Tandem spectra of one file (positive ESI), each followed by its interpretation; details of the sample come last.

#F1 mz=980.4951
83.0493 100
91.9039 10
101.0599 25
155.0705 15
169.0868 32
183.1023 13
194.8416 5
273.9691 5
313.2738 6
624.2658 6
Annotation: Small ions: 169.0868 C9H13O3+, 155.0705 C8H11O3+, 101.0599 C5H9O2+, 83.0493 C5H7O+. No confident formula. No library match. Observed at 583 s.

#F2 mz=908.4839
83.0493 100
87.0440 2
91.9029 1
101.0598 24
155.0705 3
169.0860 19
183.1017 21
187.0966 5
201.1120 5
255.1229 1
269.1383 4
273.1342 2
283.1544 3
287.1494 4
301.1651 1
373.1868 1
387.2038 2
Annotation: Small ions: 101.0598 C5H9O2+, 83.0493 C5H7O+. No confident formula. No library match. Observed at 583 s.

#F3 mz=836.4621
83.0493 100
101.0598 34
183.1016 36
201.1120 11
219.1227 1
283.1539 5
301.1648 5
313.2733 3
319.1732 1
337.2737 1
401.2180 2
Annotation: Small ions: 101.0598 C5H9O2+, 83.0493 C5H7O+. No confident formula. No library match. Observed at 584 s.

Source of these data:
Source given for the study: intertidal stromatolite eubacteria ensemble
MS platform: Q Exactive
Study design: Stromatolite samples from an intertidal pool were profiled by LC-MS/MS for natural products. Four subsamples (flags) were extracted, and one bulk extract was separated into C18 flash chromatography fractions.
Preparation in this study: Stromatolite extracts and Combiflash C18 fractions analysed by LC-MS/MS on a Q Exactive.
Flag: 7
Material: stromatolite
Setting: intertidal pool
Title: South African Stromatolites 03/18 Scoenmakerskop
